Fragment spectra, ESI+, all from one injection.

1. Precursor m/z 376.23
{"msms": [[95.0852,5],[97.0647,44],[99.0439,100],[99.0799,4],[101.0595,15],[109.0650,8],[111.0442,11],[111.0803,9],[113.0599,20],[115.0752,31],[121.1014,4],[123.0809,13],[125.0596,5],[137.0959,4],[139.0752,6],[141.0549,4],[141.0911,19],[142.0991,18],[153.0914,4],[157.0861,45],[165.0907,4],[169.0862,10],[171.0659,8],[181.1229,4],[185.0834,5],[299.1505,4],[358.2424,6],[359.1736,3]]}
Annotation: By mass alone: 169.0862 C9H13O3+, 157.0861 C8H13O3+, 141.0911 C8H13O2+, 125.0596 C7H9O2+, 123.0809 C8H11O+, 115.0752 C6H11O2+, 113.0599 C6H9O2+, 111.0803 C7H11O+, 111.0442 C6H7O2+, 109.0650 C7H9O+, 101.0595 C5H9O2+, 99.0439 C5H7O2+, 97.0647 C6H9O+. Formula: undetermined. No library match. RT = 176 s

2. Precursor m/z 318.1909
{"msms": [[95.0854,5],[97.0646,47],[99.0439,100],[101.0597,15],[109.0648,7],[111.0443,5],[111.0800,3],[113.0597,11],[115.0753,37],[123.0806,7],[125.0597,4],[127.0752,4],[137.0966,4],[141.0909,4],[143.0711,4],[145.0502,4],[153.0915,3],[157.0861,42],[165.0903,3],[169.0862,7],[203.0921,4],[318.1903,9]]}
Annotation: By mass alone: 169.0862 C9H13O3+, 157.0861 C8H13O3+, 123.0806 C8H11O+, 115.0753 C6H11O2+, 113.0597 C6H9O2+, 109.0648 C7H9O+, 101.0597 C5H9O2+, 99.0439 C5H7O2+, 97.0646 C6H9O+, 95.0854 C7H11+. Formula: undetermined. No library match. RT = 179 s

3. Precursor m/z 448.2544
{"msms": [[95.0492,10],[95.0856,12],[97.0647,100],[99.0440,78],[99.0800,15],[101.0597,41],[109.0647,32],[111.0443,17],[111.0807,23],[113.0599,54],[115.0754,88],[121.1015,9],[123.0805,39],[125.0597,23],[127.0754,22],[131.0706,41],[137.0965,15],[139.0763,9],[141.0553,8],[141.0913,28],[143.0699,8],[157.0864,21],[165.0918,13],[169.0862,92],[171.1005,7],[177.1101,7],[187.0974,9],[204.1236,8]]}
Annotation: By mass alone: 169.0862 C9H13O3+, 157.0864 C8H13O3+, 143.0699 C7H11O3+, 141.0913 C8H13O2+, 137.0965 C9H13O+, 131.0706 C6H11O3+, 127.0754 C7H11O2+, 125.0597 C7H9O2+, 123.0805 C8H11O+, 121.1015 C9H13+, 115.0754 C6H11O2+, 113.0599 C6H9O2+, 111.0807 C7H11O+, 111.0443 C6H7O2+, 109.0647 C7H9O+, 101.0597 C5H9O2+, 99.0800 C6H11O+, 99.0440 C5H7O2+, 97.0647 C6H9O+, 95.0856 C7H11+, 95.0492 C6H7O+. Formula: undetermined. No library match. RT = 181 s

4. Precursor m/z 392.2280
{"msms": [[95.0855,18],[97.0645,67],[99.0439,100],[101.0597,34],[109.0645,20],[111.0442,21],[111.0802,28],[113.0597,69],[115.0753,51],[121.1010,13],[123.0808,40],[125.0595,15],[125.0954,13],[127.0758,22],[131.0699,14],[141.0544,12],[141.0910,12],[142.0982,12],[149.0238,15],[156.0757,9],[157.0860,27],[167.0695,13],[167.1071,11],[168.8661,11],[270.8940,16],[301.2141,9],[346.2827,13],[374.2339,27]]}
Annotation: By mass alone: 167.1071 C10H15O2+, 157.0860 C8H13O3+, 141.0910 C8H13O2+, 141.0544 C7H9O3+, 131.0699 C6H11O3+, 127.0758 C7H11O2+, 125.0595 C7H9O2+, 123.0808 C8H11O+, 121.1010 C9H13+, 115.0753 C6H11O2+, 113.0597 C6H9O2+, 111.0802 C7H11O+, 111.0442 C6H7O2+, 109.0645 C7H9O+, 101.0597 C5H9O2+, 99.0439 C5H7O2+, 97.0645 C6H9O+, 95.0855 C7H11+. Formula: undetermined. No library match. RT = 183 s

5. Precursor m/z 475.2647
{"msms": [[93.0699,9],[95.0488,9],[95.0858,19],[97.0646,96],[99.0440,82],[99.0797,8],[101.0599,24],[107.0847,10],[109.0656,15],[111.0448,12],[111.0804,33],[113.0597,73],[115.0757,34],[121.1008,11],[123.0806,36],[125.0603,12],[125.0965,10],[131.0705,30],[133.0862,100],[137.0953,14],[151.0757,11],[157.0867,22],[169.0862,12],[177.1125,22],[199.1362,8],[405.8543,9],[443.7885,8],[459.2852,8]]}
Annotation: By mass alone: 169.0862 C9H13O3+, 151.0757 C9H11O2+, 133.0862 C6H13O3+, 131.0705 C6H11O3+, 125.0965 C8H13O+, 123.0806 C8H11O+, 121.1008 C9H13+, 115.0757 C6H11O2+, 113.0597 C6H9O2+, 111.0804 C7H11O+, 101.0599 C5H9O2+, 99.0440 C5H7O2+, 97.0646 C6H9O+, 95.0858 C7H11+, 95.0488 C6H7O+, 93.0699 C7H9+. Formula: undetermined. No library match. RT = 184 s

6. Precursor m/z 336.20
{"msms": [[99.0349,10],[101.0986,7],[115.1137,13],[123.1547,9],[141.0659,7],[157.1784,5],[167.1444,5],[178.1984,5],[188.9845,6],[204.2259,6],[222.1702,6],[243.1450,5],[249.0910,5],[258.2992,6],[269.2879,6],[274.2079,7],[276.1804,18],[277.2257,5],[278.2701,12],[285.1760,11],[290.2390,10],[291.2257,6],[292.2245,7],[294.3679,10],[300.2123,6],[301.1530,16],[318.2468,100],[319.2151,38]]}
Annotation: By mass alone: 141.0659 C6H9N2O2+. Formula: undetermined. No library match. RT = 186 s

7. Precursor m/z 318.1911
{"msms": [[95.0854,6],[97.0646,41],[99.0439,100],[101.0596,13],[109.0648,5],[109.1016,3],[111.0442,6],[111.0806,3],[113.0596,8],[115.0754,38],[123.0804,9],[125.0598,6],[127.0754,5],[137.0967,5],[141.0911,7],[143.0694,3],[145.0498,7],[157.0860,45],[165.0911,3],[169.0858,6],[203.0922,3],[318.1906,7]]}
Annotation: By mass alone: 157.0860 C8H13O3+, 145.0498 C6H9O4+, 141.0911 C8H13O2+, 125.0598 C7H9O2+, 123.0804 C8H11O+, 115.0754 C6H11O2+, 113.0596 C6H9O2+, 111.0442 C6H7O2+, 109.0648 C7H9O+, 101.0596 C5H9O2+, 99.0439 C5H7O2+, 97.0646 C6H9O+, 95.0854 C7H11+. Formula: undetermined. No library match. RT = 188 s

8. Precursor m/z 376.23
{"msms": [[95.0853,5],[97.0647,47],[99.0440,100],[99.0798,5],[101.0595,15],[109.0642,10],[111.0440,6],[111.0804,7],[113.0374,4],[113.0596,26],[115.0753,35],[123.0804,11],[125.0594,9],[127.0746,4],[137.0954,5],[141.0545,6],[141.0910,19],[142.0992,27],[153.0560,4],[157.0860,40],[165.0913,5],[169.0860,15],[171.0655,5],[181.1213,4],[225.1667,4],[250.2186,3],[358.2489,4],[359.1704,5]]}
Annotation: By mass alone: 171.0655 C8H11O4+, 169.0860 C9H13O3+, 165.0913 C10H13O2+, 157.0860 C8H13O3+, 141.0910 C8H13O2+, 141.0545 C7H9O3+, 125.0594 C7H9O2+, 123.0804 C8H11O+, 115.0753 C6H11O2+, 113.0596 C6H9O2+, 111.0804 C7H11O+, 111.0440 C6H7O2+, 101.0595 C5H9O2+, 99.0440 C5H7O2+, 97.0647 C6H9O+. Formula: undetermined. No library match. RT = 190 s

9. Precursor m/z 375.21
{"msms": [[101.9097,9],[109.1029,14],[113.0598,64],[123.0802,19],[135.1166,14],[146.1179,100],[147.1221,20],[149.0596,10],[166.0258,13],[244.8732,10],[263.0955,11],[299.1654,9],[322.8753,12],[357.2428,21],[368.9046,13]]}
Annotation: By mass alone: 146.1179 C7H16NO2+, 135.1166 C10H15+, 123.0802 C8H11O+, 113.0598 C6H9O2+. Formula: undetermined. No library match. RT = 193 s

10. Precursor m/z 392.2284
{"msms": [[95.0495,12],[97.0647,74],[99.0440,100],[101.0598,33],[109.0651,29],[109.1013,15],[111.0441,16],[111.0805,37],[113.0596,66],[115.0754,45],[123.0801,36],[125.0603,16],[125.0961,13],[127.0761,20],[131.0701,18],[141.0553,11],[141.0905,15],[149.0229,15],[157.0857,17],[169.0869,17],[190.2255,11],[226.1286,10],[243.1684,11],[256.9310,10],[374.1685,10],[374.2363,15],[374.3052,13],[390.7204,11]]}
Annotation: By mass alone: 157.0857 C8H13O3+, 131.0701 C6H11O3+, 125.0961 C8H13O+, 123.0801 C8H11O+, 115.0754 C6H11O2+, 113.0596 C6H9O2+, 111.0805 C7H11O+, 111.0441 C6H7O2+, 109.1013 C8H13+, 109.0651 C7H9O+, 101.0598 C5H9O2+, 99.0440 C5H7O2+, 97.0647 C6H9O+, 95.0495 C6H7O+. Formula: undetermined. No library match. RT = 196 s

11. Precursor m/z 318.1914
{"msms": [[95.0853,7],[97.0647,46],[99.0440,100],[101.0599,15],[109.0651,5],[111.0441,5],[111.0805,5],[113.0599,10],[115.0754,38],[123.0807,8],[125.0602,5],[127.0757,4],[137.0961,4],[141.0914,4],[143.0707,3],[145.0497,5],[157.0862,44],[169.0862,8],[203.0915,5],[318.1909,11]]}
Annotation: By mass alone: 169.0862 C9H13O3+, 157.0862 C8H13O3+, 145.0497 C6H9O4+, 123.0807 C8H11O+, 115.0754 C6H11O2+, 113.0599 C6H9O2+, 111.0805 C7H11O+, 111.0441 C6H7O2+, 101.0599 C5H9O2+, 99.0440 C5H7O2+, 97.0647 C6H9O+, 95.0853 C7H11+. Formula: undetermined. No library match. RT = 201 s

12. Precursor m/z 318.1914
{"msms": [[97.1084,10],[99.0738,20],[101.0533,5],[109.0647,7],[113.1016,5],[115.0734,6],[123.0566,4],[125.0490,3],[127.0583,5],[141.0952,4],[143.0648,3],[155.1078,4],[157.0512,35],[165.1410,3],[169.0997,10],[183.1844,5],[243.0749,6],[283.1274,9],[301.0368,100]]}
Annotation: By mass alone: 157.0512 C8H5N4+, 109.0647 C7H9O+. Formula: undetermined. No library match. RT = 201 s

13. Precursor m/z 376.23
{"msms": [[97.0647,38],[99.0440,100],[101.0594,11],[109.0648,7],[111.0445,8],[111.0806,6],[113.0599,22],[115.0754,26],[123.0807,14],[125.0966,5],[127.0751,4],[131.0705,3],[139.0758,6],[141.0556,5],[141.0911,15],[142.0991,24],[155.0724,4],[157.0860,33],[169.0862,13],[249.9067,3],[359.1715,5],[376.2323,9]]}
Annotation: By mass alone: 169.0862 C9H13O3+, 157.0860 C8H13O3+, 141.0911 C8H13O2+, 139.0758 C8H11O2+, 123.0807 C8H11O+, 115.0754 C6H11O2+, 113.0599 C6H9O2+, 111.0806 C7H11O+, 111.0445 C6H7O2+, 109.0648 C7H9O+, 101.0594 C5H9O2+, 99.0440 C5H7O2+, 97.0647 C6H9O+. Formula: undetermined. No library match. RT = 202 s

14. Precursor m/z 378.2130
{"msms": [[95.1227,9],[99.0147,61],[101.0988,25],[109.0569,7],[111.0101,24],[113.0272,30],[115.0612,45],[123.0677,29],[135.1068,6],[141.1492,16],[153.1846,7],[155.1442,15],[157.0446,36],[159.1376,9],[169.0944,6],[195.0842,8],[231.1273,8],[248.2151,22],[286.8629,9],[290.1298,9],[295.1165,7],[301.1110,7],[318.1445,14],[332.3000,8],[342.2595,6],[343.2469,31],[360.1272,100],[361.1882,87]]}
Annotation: By mass alone: 159.1376 C9H19O2+. Formula: undetermined. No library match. RT = 209 s

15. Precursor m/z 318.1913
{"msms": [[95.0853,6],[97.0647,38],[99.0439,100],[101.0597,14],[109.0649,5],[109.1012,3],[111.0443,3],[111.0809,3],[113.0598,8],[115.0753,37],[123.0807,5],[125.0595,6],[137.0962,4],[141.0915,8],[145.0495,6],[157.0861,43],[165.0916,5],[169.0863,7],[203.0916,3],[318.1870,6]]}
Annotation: By mass alone: 169.0863 C9H13O3+, 157.0861 C8H13O3+, 145.0495 C6H9O4+, 141.0915 C8H13O2+, 125.0595 C7H9O2+, 115.0753 C6H11O2+, 113.0598 C6H9O2+, 109.0649 C7H9O+, 101.0597 C5H9O2+, 99.0439 C5H7O2+, 97.0647 C6H9O+, 95.0853 C7H11+. Formula: undetermined. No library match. RT = 209 s

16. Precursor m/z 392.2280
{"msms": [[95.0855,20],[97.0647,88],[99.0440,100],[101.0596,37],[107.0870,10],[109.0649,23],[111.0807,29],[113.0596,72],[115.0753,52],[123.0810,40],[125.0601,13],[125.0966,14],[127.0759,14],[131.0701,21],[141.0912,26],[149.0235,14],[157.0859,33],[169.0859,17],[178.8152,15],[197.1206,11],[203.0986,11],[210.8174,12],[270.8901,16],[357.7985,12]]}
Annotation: By mass alone: 169.0859 C9H13O3+, 157.0859 C8H13O3+, 141.0912 C8H13O2+, 131.0701 C6H11O3+, 127.0759 C7H11O2+, 125.0601 C7H9O2+, 123.0810 C8H11O+, 115.0753 C6H11O2+, 113.0596 C6H9O2+, 111.0807 C7H11O+, 109.0649 C7H9O+, 101.0596 C5H9O2+, 99.0440 C5H7O2+, 97.0647 C6H9O+, 95.0855 C7H11+. Formula: undetermined. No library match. RT = 211 s

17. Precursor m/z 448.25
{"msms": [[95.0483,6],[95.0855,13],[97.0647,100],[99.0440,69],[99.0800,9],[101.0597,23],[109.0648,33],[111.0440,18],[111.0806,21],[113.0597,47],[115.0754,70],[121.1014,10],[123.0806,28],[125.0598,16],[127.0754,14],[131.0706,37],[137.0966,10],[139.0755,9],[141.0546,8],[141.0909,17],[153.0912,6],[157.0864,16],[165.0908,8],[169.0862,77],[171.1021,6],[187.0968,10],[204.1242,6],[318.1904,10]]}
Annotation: By mass alone: 171.1021 C9H15O3+, 169.0862 C9H13O3+, 157.0864 C8H13O3+, 153.0912 C9H13O2+, 141.0909 C8H13O2+, 141.0546 C7H9O3+, 139.0755 C8H11O2+, 137.0966 C9H13O+, 131.0706 C6H11O3+, 127.0754 C7H11O2+, 125.0598 C7H9O2+, 123.0806 C8H11O+, 121.1014 C9H13+, 115.0754 C6H11O2+, 113.0597 C6H9O2+, 111.0806 C7H11O+, 111.0440 C6H7O2+, 109.0648 C7H9O+, 101.0597 C5H9O2+, 99.0800 C6H11O+, 99.0440 C5H7O2+, 97.0647 C6H9O+, 95.0855 C7H11+. Formula: undetermined. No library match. RT = 213 s

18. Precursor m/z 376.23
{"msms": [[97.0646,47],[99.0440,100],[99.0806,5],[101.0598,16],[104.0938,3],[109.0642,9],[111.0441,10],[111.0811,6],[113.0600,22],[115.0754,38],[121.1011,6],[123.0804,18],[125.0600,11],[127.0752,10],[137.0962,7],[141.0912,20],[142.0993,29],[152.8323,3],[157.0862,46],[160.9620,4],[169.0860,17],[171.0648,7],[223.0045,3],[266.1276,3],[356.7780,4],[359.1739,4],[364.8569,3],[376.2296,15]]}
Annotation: By mass alone: 169.0860 C9H13O3+, 157.0862 C8H13O3+, 141.0912 C8H13O2+, 137.0962 C9H13O+, 127.0752 C7H11O2+, 125.0600 C7H9O2+, 123.0804 C8H11O+, 121.1011 C9H13+, 115.0754 C6H11O2+, 113.0600 C6H9O2+, 111.0441 C6H7O2+, 101.0598 C5H9O2+, 99.0440 C5H7O2+, 97.0646 C6H9O+. Formula: undetermined. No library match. RT = 215 s

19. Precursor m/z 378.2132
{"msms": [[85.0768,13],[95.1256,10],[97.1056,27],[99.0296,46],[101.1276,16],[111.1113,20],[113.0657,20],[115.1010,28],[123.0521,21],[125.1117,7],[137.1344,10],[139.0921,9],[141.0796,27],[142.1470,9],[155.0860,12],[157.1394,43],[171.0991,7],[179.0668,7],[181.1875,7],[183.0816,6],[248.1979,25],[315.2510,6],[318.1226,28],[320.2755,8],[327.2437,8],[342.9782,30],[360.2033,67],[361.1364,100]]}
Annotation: By mass alone: 155.0860 C12H11+. Formula: undetermined. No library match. RT = 218 s

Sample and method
Acquired on: LTQ Velos ETD
Run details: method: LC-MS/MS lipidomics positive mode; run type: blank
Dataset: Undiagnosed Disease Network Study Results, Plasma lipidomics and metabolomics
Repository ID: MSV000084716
